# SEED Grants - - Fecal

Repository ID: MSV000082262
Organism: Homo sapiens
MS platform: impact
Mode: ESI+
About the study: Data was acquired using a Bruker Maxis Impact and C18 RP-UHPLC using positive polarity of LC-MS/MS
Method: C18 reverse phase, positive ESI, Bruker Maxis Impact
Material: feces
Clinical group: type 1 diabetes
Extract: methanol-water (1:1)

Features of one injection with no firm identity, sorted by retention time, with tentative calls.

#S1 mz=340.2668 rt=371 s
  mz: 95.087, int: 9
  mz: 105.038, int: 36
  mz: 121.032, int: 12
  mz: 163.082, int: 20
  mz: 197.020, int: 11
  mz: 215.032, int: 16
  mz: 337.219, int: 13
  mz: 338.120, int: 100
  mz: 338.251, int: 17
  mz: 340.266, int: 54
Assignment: Low-mass fragments fit 95.087 C7H11+. Formula: undetermined. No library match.

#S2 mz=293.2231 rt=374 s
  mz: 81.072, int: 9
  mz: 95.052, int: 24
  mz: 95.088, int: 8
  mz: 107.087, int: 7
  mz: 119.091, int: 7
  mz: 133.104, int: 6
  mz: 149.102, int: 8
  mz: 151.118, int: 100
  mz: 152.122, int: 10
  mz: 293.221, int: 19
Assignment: Low-mass fragments fit 107.087 C8H11+, 95.088 C7H11+, 81.072 C6H9+. Formula: undetermined. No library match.

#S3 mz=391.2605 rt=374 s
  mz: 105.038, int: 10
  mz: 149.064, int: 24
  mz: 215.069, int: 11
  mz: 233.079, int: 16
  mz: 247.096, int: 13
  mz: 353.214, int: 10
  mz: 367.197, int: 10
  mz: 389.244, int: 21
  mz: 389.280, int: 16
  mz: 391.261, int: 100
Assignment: Formula: undetermined. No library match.

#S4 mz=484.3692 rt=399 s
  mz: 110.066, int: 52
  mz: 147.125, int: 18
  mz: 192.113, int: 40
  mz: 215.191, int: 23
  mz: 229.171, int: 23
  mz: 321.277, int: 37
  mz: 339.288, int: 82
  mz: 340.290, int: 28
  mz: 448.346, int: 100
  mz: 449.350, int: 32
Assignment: Low-mass fragments fit 147.125 C5H15N4O+. Formula: undetermined. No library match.

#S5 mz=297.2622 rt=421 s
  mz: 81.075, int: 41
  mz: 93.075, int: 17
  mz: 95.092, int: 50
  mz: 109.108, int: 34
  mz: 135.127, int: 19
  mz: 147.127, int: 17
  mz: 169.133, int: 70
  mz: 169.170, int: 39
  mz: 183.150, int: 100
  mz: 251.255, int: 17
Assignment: Low-mass fragments fit 169.170 C10H21N2+, 147.127 C5H15N4O+. Formula: undetermined. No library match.

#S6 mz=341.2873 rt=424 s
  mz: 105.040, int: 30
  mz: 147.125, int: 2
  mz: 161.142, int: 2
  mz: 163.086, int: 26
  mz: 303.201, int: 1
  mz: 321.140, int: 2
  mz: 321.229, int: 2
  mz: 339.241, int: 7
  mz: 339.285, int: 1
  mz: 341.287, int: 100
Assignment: Low-mass fragments fit 161.142 C6H17N4O+, 147.125 C5H15N4O+. Formula: undetermined. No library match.

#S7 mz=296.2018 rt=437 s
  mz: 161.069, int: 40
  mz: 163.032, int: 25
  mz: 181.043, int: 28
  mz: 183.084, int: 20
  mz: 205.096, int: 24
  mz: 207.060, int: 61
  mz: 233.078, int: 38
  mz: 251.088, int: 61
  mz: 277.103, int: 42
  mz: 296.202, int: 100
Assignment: Formula: undetermined. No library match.

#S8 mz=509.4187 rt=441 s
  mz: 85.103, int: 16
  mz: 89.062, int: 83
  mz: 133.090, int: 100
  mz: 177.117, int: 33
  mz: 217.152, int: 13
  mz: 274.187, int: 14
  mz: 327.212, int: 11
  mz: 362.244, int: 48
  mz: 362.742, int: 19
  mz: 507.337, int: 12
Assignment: Low-mass fragments fit 89.062 C4H9O2+, 85.103 C6H13+. Formula: undetermined. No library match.

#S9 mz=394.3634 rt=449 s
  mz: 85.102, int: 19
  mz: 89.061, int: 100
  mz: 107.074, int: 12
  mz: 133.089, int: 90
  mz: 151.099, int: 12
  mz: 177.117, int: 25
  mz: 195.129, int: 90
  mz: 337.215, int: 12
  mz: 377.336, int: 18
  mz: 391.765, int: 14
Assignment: Precursor loses NH3 to 377.336. Low-mass fragments fit 89.061 C4H9O2+, 85.102 C6H13+. Formula: undetermined. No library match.

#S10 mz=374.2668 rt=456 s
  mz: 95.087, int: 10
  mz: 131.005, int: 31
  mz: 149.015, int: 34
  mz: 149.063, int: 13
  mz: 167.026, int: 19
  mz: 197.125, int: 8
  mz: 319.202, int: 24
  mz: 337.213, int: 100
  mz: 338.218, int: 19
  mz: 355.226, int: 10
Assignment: Low-mass fragments fit 95.087 C7H11+. Formula: undetermined. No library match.

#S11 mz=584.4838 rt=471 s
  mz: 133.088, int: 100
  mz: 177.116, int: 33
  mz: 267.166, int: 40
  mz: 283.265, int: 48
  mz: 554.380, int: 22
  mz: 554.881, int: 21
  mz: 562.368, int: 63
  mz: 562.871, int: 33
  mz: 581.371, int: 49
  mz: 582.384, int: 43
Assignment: Formula: undetermined. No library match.

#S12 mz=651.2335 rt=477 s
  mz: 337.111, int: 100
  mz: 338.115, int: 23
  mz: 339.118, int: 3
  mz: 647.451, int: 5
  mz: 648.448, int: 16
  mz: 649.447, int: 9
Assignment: Ranked ion formulas (unconfirmed): C31H39O15+ (score 0.12, explains 60%). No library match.

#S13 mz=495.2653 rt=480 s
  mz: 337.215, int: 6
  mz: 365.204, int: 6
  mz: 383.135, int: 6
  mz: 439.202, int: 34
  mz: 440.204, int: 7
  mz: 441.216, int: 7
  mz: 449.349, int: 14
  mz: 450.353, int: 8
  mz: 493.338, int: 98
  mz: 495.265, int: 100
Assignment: Precursor loses C4H8 to 439.202. Formula: undetermined. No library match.

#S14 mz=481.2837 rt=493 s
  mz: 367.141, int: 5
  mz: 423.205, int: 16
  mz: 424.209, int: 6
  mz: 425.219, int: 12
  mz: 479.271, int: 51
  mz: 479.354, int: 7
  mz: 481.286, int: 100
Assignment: Ranked ion formulas (unconfirmed): C26H41O8+ (score 0.11, explains 88%). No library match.

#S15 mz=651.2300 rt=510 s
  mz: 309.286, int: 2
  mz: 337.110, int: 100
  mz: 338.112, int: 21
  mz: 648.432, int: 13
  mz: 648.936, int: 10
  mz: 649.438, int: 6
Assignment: Ranked ion formulas (unconfirmed): C31H39O15+ (score 0.25, explains 57%). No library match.

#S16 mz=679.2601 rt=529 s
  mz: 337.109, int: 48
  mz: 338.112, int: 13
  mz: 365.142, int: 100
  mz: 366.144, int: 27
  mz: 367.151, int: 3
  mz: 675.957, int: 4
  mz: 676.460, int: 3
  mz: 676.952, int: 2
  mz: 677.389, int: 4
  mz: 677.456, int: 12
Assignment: Ranked ion formulas (unconfirmed): C33H43O15+ (score 0.30, explains 69%); C31H44NaO15+ (score 0.10, explains 69%). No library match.

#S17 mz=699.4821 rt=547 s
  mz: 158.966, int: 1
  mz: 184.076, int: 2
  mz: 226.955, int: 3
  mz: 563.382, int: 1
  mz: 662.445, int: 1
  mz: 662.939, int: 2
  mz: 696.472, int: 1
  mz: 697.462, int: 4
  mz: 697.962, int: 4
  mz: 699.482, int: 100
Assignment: Best ion formula, uncertain: C38H69NO8P+. What was isolated is the M+1 isotope of that ion.

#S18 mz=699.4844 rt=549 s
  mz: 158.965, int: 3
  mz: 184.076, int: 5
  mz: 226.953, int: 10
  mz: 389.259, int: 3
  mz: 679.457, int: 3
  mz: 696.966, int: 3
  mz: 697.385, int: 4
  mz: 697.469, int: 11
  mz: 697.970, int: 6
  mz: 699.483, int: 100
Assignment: Best ion formula, uncertain: C38H69NO8P+. What was isolated is the M+1 isotope of that ion.

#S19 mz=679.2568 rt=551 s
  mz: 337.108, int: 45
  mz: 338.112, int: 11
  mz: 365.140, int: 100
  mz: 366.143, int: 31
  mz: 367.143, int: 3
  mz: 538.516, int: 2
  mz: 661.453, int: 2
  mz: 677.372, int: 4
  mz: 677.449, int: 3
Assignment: Ranked ion formulas (unconfirmed): C33H43O15+ (score 0.29, explains 70%); C31H44NaO15+ (score 0.13, explains 73%); C40H39O10+ (score 0.11, explains 70%). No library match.

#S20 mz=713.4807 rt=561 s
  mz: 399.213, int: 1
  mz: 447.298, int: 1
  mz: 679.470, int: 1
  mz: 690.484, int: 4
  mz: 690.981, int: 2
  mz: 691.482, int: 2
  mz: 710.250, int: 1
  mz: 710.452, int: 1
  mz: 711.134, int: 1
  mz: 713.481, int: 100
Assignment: Formula: undetermined. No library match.

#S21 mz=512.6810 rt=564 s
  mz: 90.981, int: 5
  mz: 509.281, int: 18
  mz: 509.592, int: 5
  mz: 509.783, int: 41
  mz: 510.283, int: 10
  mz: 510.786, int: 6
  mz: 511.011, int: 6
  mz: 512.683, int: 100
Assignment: Reads as inorganic or metal-containing ion. This scan alone may not settle the call.

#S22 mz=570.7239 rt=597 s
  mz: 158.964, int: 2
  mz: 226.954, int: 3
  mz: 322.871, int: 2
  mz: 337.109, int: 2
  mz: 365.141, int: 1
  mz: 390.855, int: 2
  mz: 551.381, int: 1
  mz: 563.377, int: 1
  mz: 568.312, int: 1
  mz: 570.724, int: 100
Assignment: Reads as inorganic or metal-containing ion. This scan alone may not settle the call.

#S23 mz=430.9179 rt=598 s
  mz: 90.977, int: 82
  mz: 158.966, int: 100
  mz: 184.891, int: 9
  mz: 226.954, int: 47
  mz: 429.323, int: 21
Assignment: Reads as salt cluster ion (C6H6O12Na7+).

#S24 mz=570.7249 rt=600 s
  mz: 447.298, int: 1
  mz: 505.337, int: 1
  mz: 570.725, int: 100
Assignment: Reads as inorganic or metal-containing ion. This scan alone may not settle the call.

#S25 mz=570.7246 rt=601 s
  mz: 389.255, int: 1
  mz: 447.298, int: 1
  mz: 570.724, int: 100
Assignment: Reads as inorganic or metal-containing ion. This scan alone may not settle the call.

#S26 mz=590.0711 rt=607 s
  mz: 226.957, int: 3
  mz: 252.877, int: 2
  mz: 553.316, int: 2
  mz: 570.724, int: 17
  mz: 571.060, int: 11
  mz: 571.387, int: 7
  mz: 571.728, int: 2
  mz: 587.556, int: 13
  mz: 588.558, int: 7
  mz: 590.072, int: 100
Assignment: Reads as inorganic or metal-containing ion. This scan alone may not settle the call.

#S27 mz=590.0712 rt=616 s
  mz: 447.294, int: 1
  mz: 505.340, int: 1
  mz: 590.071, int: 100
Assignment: Reads as inorganic or metal-containing ion. This scan alone may not settle the call.

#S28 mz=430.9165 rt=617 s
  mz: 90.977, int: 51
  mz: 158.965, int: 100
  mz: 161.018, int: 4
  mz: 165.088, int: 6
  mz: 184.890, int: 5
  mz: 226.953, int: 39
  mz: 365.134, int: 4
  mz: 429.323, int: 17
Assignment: Reads as salt cluster ion (C6H6O12Na7+).

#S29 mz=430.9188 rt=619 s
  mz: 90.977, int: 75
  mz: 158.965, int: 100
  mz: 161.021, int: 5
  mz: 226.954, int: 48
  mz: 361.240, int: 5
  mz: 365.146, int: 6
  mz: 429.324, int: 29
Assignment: Reads as salt cluster ion (C6H6O12Na7+).

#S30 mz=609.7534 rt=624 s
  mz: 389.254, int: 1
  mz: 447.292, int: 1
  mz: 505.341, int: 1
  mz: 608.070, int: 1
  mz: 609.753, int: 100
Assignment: Reads as inorganic or metal-containing ion. This scan alone may not settle the call.
